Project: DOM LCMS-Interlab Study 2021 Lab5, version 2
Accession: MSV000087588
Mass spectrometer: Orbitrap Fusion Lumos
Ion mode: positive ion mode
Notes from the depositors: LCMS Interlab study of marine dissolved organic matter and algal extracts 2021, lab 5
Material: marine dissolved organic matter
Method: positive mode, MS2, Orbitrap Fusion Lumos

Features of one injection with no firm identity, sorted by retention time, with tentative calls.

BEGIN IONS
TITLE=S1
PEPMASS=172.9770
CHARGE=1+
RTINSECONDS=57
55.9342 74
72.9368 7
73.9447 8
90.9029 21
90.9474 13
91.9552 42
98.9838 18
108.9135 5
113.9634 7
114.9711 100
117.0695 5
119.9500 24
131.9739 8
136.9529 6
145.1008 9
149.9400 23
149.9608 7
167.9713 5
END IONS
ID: Likely inorganic or metal-containing ion.

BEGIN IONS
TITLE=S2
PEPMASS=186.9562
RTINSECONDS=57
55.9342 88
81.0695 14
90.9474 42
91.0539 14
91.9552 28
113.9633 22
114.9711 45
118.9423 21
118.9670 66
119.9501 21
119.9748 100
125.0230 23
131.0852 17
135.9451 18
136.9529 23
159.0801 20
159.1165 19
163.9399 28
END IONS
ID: Likely inorganic or metal-containing ion.

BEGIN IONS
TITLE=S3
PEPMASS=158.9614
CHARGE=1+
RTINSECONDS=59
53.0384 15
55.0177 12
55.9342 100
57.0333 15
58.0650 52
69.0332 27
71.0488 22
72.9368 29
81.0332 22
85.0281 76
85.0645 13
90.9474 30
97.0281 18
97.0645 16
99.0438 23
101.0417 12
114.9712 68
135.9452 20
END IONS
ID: Likely inorganic or metal-containing ion. A better scan would help confirm this.

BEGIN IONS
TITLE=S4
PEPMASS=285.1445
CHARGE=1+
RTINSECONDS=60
56.0493 1 C3H6N+
138.0546 2 C7H8NO2+ (C6H13NO3 lost)
138.0910 1 C8H12NO+ (C5H9NO4 lost)
177.1019 1 C10H13N2O+ (C3H8O4 lost)
191.1175 1 C11H15N2O+ (C2H6O4 lost)
193.0968 1 C10H13N2O2+ (C3H8O3 lost)
195.1125 3 C10H15N2O2+ (C3H6O3 lost)
197.0917 20 C9H13N2O3+ (C4H8O2 lost)
224.1151 11 C11H16N2O3+•
225.1230 11 C11H17N2O3+ (C2H4O2 lost)
226.1307 5 C11H18N2O3+•
239.1022 16 C11H15N2O4+ (C2H6O lost)
239.1386 8 C12H19N2O3+ (CH2O2 lost)
249.1230 1 C13H17N2O3+ (2 H2O lost)
252.1101 11 C12H16N2O4+•
253.1180 3 C12H17N2O4+ (CH4O lost)
270.1206 18 C12H18N2O5+•
285.1441 100 precursor
END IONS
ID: Likely Palythene, CC=CNC1=C(OC)C(=NCC(=O)O)CC(O)(CO)C1 (C13H20N2O5, [M+H]+). Likely class: Carboxylic acids and derivatives.
Candidates for C13H20N2O5 [M+H]+, with the chance of each: Palythene, CC=CNC1=C(OC)C(=NCC(=O)O)CC(O)(CO)C1, p=0.76; other, p=0.24

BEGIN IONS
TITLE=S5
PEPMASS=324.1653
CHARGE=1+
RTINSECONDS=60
74.0596 29 C3H8NO+
87.0436 14 C4H7O2+
88.0753 11 C4H10NO+
98.0596 15 C5H8NO+
112.0502 8
112.0752 8 C6H10NO+
116.0701 17 C5H10NO2+
118.0858 17 C5H12NO2+
130.0858 58 C6H12NO2+ (C7H14O6 lost)
144.1015 10 C7H14NO2+ (C6H12O6 lost)
146.0807 20 C6H12NO3+ (C7H14O5 lost)
160.0964 34 C7H14NO3+ (C6H12O5 lost)
204.1226 8 C9H18NO4+ (C4H8O4 lost)
274.1278 16 C12H20NO6+ (CH6O2 lost)
288.1436 13 C13H22NO6+ (2 H2O lost)
292.1385 49 C12H22NO7+ (CH4O lost)
306.1540 70 C13H24NO7+ (H2O lost)
324.1645 100 precursor
END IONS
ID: C13H26NO8+; most likely C13H25NO8 as [M+H]+. No structure assigned. A better scan would help confirm this.

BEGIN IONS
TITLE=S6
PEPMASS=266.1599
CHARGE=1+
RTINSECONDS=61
57.0333 14 C3H5O+
60.0442 5 C2H6NO+
69.0332 3 C4H5O+ (C7H19NO5 lost)
73.0281 11 C3H5O2+ (C8H19NO4 lost)
75.0438 8 C3H7O2+ (C8H17NO4 lost)
96.0441 4 C5H6NO+ (C6H18O5 lost)
97.0280 4 C5H5O2+ (C6H19NO4 lost)
103.0387 17 C4H7O3+ (C7H17NO3 lost)
104.0339 4 C3H6NO3+ (C8H18O3 lost)
104.1066 4 C5H14NO+ (C6H10O5 lost)
126.0546 7 C6H8NO2+ (C5H16O4 lost)
127.0388 3 C6H7O3+ (C5H17NO3 lost)
138.0547 4 C7H8NO2+ (C4H16O4 lost)
162.0760 4 C6H12NO4+ (C5H12O2 lost)
230.1022 3
234.0968 4
248.1125 5
266.1595 100 precursor
END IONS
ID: Ion formula probably C11H24NO6+.
Candidates for C11H24NO6 [M]+, with the chance of each: C[N+](C)(C)CCOC1OC(CO)C(O)C(O)C1O, p=0.27; C[N+](C)(C)CCOCC1OC(O)C(O)C(O)C1O, p=0.04; other, p=0.69

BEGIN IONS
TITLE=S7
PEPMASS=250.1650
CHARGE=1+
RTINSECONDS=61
69.0331 24 C4H5O+ (C7H19NO4 lost)
84.0440 21
87.0437 16 C4H7O2+ (C7H17NO3 lost)
96.0440 15
97.0281 43 C5H5O2+ (C6H19NO3 lost)
98.0597 10
104.0703 19
114.0547 14
115.0387 16 C5H7O3+ (C6H17NO2 lost)
126.0547 27
138.0546 45
144.0652 12
168.0654 10
200.0914 11
218.1019 22
232.0961 10
232.1176 10
250.1646 100 precursor
END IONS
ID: Ion formula probably C11H24NO5+. The call may need more than this one scan.

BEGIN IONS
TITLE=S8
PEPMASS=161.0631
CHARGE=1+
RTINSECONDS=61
55.0541 7 C4H7+ (C3H6O2S lost)
61.0104 26 C2H5S+ (C5H8O2 lost)
69.0332 7 C4H5O+ (C3H8OS lost)
71.0488 68 C4H7O+ (C3H6OS lost)
74.0597 8
79.0539 13 C6H7+ (CH6O2S lost)
84.0440 7
85.0280 12 C4H5O2+ (C3H8S lost)
91.0539 12 C7H7+ (H6O2S lost)
99.0437 100 C5H7O2+ (C2H6S lost)
105.0696 42
115.0539 7
119.0852 12
133.0645 13
133.1009 16
138.0338 11
146.0722 7
161.0624 49 precursor
END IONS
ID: Ion formula probably C7H13O2S+. The call may need more than this one scan.

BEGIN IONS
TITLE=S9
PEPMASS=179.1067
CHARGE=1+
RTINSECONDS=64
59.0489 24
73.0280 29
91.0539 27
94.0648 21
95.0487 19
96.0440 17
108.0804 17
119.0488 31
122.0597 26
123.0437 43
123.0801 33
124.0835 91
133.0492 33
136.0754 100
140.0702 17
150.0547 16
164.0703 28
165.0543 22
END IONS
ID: C11H15O2+; most likely C11H14O2 as [M+H]+. No structure assigned. Some main peaks are unassigned, so the spectrum may be mixed.

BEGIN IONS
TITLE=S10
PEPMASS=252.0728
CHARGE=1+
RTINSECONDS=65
127.0387 38 C6H7O3+ (C3H3N5O lost)
135.0676 12
136.0615 44 C5H6N5+ (C4H4O4 lost)
138.0547 12 C7H8NO2+ (C2H2N4O2 lost)
162.0771 87 C7H8N5+ (C2H2O4 lost)
162.0908 12
164.0703 33
176.1066 25
177.1144 89
188.0563 31 C8H6N5O+ (CH2O2 + H2O lost)
192.0512 41 C7H6N5O2+ (C2H4O2 lost)
192.1015 12
199.0596 12
206.0669 21 C8H8N5O2+ (CH2O2 lost)
234.0615 18 C9H8N5O3+ (H2O lost)
234.1119 21
234.1484 14
252.0722 100 precursor
END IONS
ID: C9H10N5O4+; most likely C9H9N5O4 as [M+H]+. No structure assigned.
Candidates for C9H9N5O4 [M+H]+, with the chance of each: 2-(9H-purin-6-ylamino)butanedioic acid, O=C(O)CC(Nc1ncnc2[nH]cnc12)C(=O)O, p=0.16; other, p=0.84

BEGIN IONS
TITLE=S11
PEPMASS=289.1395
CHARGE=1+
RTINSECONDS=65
74.0597 43 C3H8NO+
84.0441 24 C4H6NO+
84.0805 38 C5H10N+
85.0281 21 C4H5O2+
87.0438 37 C4H7O2+
88.0753 17 C4H10NO+
98.0598 31 C5H8NO+ (C7H13NO5 lost)
111.0438 20 C6H7O2+ (C6H14N2O4 lost)
112.0754 18 C6H10NO+ (C6H11NO5 lost)
116.0703 77 C5H10NO2+ (C7H11NO4 lost)
126.0548 18 C6H8NO2+ (C6H13NO4 lost)
130.0861 61 C6H12NO2+ (C6H9NO4 lost)
144.0654 20 C6H10NO3+ (C6H11NO3 lost)
146.0810 21 C6H12NO3+ (C6H9NO3 lost)
200.0918 20 C9H14NO4+ (C3H7NO2 lost)
242.1021 23 C11H16NO5+ (CH5NO lost)
260.1130 24 C11H18NO6+ (CH3N lost)
274.1286 100
END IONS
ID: Ion formula probably C12H21N2O6+.

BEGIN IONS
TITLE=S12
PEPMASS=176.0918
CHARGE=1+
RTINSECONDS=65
56.0493 21 C3H6N+ (C4H8O4 lost)
84.0441 100 C4H6NO+ (C3H8O3 lost)
98.0597 3
99.0438 2
116.0703 37 C5H10NO2+ (C2H4O2 lost)
144.0652 18 C6H10NO3+ (CH4O lost)
158.0809 4
159.0649 4 C7H11O4+ (NH3 lost)
176.0913 4 precursor
END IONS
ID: Tentatively dimethyl 2-aminopentanedioate, COC(=O)CCC(N)C(=O)OC (C7H13NO4, [M+H]+).
Candidates for C7H13NO4 [M+H]+, with the chance of each: dimethyl 2-aminopentanedioate, COC(=O)CCC(N)C(=O)OC, p=0.70; other, p=0.30

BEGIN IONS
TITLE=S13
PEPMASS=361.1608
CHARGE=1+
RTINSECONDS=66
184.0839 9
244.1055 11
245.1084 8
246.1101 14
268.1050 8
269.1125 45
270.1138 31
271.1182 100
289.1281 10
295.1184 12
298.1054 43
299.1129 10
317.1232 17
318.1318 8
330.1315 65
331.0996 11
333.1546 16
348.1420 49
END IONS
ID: The ion is C15H25N2O8+. A better scan would help confirm this.

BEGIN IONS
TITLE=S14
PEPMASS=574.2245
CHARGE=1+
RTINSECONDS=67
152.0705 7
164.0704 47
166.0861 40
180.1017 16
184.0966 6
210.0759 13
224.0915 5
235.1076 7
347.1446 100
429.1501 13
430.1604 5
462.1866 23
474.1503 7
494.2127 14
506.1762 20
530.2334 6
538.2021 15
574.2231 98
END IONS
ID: Tentative formulas, best first: C24H36N3O13+ (100% of fragment height). Precursor loses 2 H2O to 538.2021. Fragments with one fitting formula: 166.0861 C9H12NO2+, 152.0705 C8H10NO2+.

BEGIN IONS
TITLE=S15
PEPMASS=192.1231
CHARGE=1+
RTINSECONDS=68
60.0442 32 C2H6NO+ (C6H12O3 lost)
65.0383 77 C5H5+ (C3H13NO4 lost)
66.0417 100
71.0488 18 C4H7O+ (C4H11NO3 lost)
74.0597 54 C3H8NO+ (C5H10O3 lost)
84.0441 12 C4H6NO+ (C4H12O3 lost)
93.0332 18 C6H5O+ (C2H13NO3 lost)
94.0366 38
97.0645 13 C6H9O+ (C2H9NO3 lost)
98.9993 28
99.0438 46 C5H7O2+ (C3H11NO2 lost)
100.0027 41
118.0860 22 C5H12NO2+ (C3H6O2 lost)
129.0100 15
130.0133 31
160.0968 28 C7H14NO3+ (CH4O lost)
174.0912 13
192.1225 22 precursor
END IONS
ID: C8H18NO4+; most likely C8H17NO4 as [M+H]+. No structure assigned.

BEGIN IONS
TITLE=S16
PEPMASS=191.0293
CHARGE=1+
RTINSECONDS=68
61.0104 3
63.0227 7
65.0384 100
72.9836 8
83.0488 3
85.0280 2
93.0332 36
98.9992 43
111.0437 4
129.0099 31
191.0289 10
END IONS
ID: Tentative formulas, best first: C7H12O2PS+ (100% of fragment height). Fragments with one fitting formula: 93.0332 C6H5O+, 65.0384 C5H5+, 63.0227 C5H3+.

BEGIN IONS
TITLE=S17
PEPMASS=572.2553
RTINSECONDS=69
75.0437 15 C3H7O2+
99.0436 17 C5H7O2+
101.0592 9 C5H9O2+
111.0437 20 C6H7O2+
115.0749 13 C6H11O2+
126.0546 9 C6H8NO2+
131.0699 20 C6H11O3+
138.0546 7 C7H8NO2+
143.0699 59 C7H11O3+
175.0962 20 C8H15O4+
186.0760 8 C8H12NO4+
190.1076 5 C8H16NO4+
191.0912 6 C8H15O5+
204.0862 11 C8H14NO5+
248.1125 20 C10H18NO6+
266.1231 100 C10H20NO7+
289.1278 10 C13H21O7+
572.2553 62 precursor
END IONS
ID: Ion formula probably C23H42NO15+.

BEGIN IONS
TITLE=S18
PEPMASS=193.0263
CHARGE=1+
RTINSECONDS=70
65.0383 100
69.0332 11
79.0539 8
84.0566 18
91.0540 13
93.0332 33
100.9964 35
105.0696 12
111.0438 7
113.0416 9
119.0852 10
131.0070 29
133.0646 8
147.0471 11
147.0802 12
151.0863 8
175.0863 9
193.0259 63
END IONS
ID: Fragments with one fitting formula: 111.0438 C6H7O2+, 79.0539 C6H7+, 69.0332 C4H5O+, 65.0383 C5H5+.

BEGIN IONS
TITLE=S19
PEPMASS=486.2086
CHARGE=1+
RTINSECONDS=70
149.0708 2
163.0864 7 C9H11N2O+
208.0840 8
221.0917 4 C11H13N2O3+
223.1074 100 C11H15N2O3+
227.1023 5 C10H15N2O4+
241.1179 14 C11H17N2O4+
246.0969 4
259.1285 10 C11H19N2O5+
386.1917 6 C17H28N3O7+ (C4H4O3 lost)
435.1630 2
450.1863 6 C21H28N3O8+ (2 H2O lost)
453.1736 7
468.1968 66 C21H30N3O9+ (H2O lost)
486.2075 95 precursor
END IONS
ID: Ion formula probably C21H32N3O10+.

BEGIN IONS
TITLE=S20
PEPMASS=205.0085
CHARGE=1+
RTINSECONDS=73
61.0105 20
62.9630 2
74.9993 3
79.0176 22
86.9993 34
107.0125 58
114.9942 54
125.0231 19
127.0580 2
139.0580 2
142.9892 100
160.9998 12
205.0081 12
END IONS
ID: Likely calcium adduct ion: CaC5H11NO3S+.

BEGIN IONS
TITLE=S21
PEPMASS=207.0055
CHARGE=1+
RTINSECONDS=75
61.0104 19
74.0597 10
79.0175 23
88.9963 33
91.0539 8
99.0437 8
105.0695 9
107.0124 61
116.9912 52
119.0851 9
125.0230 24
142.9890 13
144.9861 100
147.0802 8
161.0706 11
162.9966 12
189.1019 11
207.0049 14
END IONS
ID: Ion formula probably C8H8KO4+. Another ion of the same compound would help confirm this.

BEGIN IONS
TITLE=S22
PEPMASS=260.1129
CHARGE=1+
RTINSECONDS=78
84.0441 19 C4H6NO+ (C7H12O5 lost)
85.0281 10 C4H5O2+ (C7H13NO4 lost)
98.0597 55 C5H8NO+ (C6H10O5 lost)
99.0437 100 C5H7O2+ (C6H11NO4 lost)
112.0390 34 C5H6NO2+ (C6H12O4 lost)
126.0546 14 C6H8NO2+ (C5H10O4 lost)
138.0183 25 C6H4NO3+ (C5H14O3 lost)
141.0654 10
152.0705 9 C8H10NO2+ (C3H8O4 lost)
153.0737 14
156.0652 23 C7H10NO3+ (C4H8O3 lost)
169.0604 41
173.0918 33
180.0289 10 C8H6NO4+ (C3H12O2 lost)
211.0710 49
215.1101 15
219.0973 38
219.1336 16
END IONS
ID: C11H18NO6+; most likely C11H17NO6 as [M+H]+. No structure assigned.

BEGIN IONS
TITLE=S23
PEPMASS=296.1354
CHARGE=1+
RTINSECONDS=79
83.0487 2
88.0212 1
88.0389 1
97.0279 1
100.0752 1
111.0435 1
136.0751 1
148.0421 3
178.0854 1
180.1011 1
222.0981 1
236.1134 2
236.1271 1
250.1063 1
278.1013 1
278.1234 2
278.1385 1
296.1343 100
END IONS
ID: Precursor loses H2O to 278.1234, C2H4O2 to 236.1134. Fragments with one fitting formula: 136.0751 C8H10NO+, 111.0435 C6H7O2+, 100.0752 C5H10NO+, 97.0279 C5H5O2+, 88.0389 C3H6NO2+, 83.0487 C5H7O+. Commonly read as 136.0751 (tyrosine immonium), though other structures fit.

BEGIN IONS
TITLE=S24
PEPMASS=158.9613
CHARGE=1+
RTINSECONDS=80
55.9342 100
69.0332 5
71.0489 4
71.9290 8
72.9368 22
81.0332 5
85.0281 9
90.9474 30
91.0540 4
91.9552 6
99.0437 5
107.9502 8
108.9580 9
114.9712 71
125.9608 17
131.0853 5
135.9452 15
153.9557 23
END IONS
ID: Likely inorganic or metal-containing ion.

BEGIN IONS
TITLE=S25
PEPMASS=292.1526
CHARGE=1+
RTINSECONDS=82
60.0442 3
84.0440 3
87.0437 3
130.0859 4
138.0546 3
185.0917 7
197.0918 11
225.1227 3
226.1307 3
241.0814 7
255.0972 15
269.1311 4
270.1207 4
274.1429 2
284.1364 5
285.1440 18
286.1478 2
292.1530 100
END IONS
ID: Fragments with one fitting formula: 138.0546 C7H8NO2+, 130.0859 C6H12NO2+, 87.0437 C4H7O2+, 84.0440 C4H6NO+, 60.0442 C2H6NO+. Commonly read as 84.0440 (glutamate or glutamine fragment), though other structures fit.
